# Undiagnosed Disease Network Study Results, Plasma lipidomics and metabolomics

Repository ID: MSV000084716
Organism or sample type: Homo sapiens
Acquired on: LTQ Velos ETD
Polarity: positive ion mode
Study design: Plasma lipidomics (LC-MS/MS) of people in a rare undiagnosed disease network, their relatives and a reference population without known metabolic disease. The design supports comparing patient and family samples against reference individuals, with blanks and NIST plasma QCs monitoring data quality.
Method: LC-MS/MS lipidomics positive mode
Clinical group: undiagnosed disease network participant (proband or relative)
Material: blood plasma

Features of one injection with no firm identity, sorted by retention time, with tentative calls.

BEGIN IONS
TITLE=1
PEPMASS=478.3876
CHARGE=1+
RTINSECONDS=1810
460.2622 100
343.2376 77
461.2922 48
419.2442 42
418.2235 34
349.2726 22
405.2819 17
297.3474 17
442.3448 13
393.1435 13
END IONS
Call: Best ion formula, uncertain: C29H52NO4+. Much of the strong signal is not assigned to this ion.

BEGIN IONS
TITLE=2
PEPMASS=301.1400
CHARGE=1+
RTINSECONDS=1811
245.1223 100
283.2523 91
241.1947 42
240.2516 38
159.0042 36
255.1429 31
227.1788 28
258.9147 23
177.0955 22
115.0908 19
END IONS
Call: Best ion formula, uncertain: C16H22NaO4+. A better scan would help confirm this.

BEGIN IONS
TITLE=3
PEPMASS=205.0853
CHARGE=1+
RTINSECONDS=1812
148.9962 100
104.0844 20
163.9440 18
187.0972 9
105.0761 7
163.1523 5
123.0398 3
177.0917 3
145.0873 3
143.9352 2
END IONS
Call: Best ion formula, uncertain: C12H13O3+. A better scan would help confirm this. Much of the strong signal is not assigned to this ion.

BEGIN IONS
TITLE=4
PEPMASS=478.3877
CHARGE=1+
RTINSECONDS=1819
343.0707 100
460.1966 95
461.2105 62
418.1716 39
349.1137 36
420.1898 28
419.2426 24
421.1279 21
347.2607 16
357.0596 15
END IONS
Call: Best ion formula, uncertain: C29H52NO4+. Much of the strong signal is not assigned to this ion.

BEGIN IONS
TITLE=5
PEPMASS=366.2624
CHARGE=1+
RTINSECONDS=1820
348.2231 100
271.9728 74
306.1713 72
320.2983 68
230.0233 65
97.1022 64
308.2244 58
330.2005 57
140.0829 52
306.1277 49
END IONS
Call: Best ion formula, uncertain: C21H36NO4+. A better scan would help confirm this.

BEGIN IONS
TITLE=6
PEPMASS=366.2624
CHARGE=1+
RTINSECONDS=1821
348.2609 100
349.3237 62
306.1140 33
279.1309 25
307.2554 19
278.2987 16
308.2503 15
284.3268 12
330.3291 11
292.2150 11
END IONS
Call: Best ion formula, uncertain: C21H36NO4+. A better scan would help confirm this. Much of the strong signal is not assigned to this ion.

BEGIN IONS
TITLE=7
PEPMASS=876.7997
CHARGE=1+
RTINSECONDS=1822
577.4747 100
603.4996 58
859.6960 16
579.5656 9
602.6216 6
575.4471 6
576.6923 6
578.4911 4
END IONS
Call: Ion formula C55H106NO6+; adduct and structure open. A better scan would help confirm this.

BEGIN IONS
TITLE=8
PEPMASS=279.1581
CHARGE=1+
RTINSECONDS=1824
149.0231 100 C8H5O3+
279.1545 4
END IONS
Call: Ion C16H23O4+, likely [M+H]+ of C16H22O4; structure open.
Ranked candidates for C16H22O4 [M+H]+: Dibutyl phthalate, CCCCOC(=O)c1ccccc1C(=O)OCCCC (27%); Diisobutyl phthalate, CC(C)COC(=O)c1ccccc1C(=O)OCC(C)C (8%); Octyl hydrogen phthalate, CCCCCCCCOC(=O)c1ccccc1C(=O)O (7%); none of these (58%)

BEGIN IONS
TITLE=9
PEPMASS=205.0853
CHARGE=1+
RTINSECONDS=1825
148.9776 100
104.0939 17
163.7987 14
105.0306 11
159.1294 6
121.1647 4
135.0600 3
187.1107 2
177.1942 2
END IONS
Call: Best ion formula, uncertain: C12H13O3+. A better scan would help confirm this. Much of the strong signal is not assigned to this ion.

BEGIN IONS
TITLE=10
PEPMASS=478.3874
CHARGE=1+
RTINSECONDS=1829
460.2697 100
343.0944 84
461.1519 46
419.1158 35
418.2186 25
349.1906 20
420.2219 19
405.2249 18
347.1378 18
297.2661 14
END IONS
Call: Best ion formula, uncertain: C29H52NO4+. A better scan would help confirm this. Much of the strong signal is not assigned to this ion.

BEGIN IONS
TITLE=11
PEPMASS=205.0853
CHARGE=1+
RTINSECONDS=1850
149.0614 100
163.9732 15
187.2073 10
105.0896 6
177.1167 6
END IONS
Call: Best ion formula, uncertain: C12H13O3+. A better scan would help confirm this. Much of the strong signal is not assigned to this ion.

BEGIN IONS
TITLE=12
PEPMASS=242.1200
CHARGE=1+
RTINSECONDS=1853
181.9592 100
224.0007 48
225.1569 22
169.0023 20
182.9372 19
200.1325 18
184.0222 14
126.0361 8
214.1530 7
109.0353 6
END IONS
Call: Best ion formula, uncertain: C12H20NO2S+. A better scan would help confirm this. Much of the strong signal is not assigned to this ion.

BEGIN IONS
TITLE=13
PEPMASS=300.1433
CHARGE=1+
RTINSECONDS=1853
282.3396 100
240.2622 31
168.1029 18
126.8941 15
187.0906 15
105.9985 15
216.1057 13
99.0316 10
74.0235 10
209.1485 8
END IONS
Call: Precursor loses C5H8O4 to 168.1029. Fragments with one fitting formula: 74.0235 C2H4NO2+. No confident formula. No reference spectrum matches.

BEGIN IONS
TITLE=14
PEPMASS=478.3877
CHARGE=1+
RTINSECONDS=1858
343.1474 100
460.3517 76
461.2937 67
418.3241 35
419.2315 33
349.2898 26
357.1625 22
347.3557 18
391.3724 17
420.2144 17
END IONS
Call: Best ion formula, uncertain: C29H52NO4+. Much of the strong signal is not assigned to this ion.

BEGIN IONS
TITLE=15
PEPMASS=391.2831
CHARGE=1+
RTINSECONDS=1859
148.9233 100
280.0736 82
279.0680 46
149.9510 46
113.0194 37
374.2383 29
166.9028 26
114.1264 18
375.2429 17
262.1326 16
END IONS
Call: Ion formula C24H39O4+; adduct and structure open. A better scan would help confirm this. Much of the strong signal is not assigned to this ion.

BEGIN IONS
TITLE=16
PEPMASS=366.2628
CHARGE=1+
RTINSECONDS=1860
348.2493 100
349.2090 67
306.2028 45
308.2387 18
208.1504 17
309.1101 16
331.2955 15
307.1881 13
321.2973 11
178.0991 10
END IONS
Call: Best ion formula, uncertain: C21H36NO4+. Much of the strong signal is not assigned to this ion.

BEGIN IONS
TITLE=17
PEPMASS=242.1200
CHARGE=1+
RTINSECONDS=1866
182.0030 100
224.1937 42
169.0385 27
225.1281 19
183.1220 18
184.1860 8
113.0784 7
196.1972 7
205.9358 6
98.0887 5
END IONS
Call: Best ion formula, uncertain: C12H20NO2S+. A better scan would help confirm this. Much of the strong signal is not assigned to this ion.

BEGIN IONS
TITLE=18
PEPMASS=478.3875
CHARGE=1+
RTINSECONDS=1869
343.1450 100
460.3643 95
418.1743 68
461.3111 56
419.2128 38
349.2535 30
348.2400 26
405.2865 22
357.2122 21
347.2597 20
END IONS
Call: Best ion formula, uncertain: C29H52NO4+. A better scan would help confirm this. Much of the strong signal is not assigned to this ion.

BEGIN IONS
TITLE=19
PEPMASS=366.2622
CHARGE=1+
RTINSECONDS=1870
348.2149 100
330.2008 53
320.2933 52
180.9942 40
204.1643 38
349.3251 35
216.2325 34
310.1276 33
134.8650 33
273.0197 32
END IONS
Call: Best ion formula, uncertain: C21H36NO4+. A better scan would help confirm this.

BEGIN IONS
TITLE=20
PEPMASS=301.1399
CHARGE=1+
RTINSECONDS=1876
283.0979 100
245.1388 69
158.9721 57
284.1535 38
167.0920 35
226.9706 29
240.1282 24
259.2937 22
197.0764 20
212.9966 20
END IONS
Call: Best ion formula, uncertain: C16H22NaO4+. A better scan would help confirm this.

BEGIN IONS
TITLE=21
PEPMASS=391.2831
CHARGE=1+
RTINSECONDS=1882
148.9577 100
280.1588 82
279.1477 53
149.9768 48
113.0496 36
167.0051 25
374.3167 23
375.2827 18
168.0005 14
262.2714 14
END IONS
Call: Best ion formula, uncertain: C24H39O4+. A better scan would help confirm this. Much of the strong signal is not assigned to this ion.

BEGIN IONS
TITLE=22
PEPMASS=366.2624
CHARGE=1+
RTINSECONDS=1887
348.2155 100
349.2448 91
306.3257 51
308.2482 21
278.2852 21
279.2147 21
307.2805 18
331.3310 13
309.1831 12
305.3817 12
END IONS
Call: Best ion formula, uncertain: C21H36NO4+. A better scan would help confirm this. Much of the strong signal is not assigned to this ion.

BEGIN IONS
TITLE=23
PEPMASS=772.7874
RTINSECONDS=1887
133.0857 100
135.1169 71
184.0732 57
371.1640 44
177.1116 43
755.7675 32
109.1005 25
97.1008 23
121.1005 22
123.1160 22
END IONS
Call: Fragments with one fitting formula: 135.1169 C10H15+, 133.0857 C6H13O3+, 121.1005 C9H13+, 109.1005 C8H13+, 97.1008 C7H13+. No confident formula. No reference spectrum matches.

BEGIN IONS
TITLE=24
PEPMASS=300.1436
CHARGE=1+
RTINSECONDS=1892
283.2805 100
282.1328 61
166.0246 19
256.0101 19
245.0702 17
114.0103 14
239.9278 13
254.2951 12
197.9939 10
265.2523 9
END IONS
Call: Precursor loses H2O to 282.1328. No confident formula. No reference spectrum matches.

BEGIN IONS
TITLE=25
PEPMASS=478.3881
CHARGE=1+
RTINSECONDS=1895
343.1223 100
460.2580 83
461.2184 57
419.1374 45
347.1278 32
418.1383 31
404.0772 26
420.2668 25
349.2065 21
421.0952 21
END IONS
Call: Best ion formula, uncertain: C29H52NO4+. A better scan would help confirm this. Much of the strong signal is not assigned to this ion.

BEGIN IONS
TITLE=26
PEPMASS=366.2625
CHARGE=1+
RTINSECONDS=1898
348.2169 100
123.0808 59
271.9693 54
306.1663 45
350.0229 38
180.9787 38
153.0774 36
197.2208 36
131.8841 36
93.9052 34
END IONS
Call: Best ion formula, uncertain: C21H36NO4+. A better scan would help confirm this.

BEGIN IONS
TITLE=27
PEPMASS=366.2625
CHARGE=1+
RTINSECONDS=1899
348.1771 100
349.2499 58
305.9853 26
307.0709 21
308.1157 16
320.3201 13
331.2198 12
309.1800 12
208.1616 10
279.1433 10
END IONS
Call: Best ion formula, uncertain: C21H36NO4+. Much of the strong signal is not assigned to this ion.

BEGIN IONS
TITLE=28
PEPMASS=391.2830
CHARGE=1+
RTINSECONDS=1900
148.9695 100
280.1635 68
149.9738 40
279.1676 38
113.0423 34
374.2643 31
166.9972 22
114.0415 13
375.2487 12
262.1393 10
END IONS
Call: Ion formula C24H39O4+; adduct and structure open. A better scan would help confirm this. Much of the strong signal is not assigned to this ion.

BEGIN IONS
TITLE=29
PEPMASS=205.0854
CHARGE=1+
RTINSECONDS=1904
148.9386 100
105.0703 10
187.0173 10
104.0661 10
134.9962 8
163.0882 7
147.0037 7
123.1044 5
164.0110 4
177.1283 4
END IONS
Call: Best ion formula, uncertain: C12H13O3+. A better scan would help confirm this. Much of the strong signal is not assigned to this ion.

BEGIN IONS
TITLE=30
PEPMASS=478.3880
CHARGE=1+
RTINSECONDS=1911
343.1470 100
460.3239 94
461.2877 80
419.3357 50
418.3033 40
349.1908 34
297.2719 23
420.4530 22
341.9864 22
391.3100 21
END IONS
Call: Best ion formula, uncertain: C29H52NO4+. A better scan would help confirm this. Much of the strong signal is not assigned to this ion.

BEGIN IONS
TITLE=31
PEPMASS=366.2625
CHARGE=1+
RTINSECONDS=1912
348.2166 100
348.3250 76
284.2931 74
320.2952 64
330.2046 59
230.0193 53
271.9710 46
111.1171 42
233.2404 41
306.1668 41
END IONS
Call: Best ion formula, uncertain: C21H36NO4+. A better scan would help confirm this.

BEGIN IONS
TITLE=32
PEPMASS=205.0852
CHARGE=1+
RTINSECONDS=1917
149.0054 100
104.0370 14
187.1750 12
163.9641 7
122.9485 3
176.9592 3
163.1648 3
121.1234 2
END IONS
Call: Ion formula C12H13O3+; adduct and structure open. A better scan would help confirm this. Much of the strong signal is not assigned to this ion.

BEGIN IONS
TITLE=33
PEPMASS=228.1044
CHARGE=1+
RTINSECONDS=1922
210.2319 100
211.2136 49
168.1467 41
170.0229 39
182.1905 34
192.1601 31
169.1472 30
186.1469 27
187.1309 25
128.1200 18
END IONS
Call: No confident formula. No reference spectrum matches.

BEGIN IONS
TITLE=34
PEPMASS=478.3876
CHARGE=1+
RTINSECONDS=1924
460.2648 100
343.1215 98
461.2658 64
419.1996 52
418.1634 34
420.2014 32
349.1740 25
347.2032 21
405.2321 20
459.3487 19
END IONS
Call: Best ion formula, uncertain: C29H52NO4+. Much of the strong signal is not assigned to this ion.
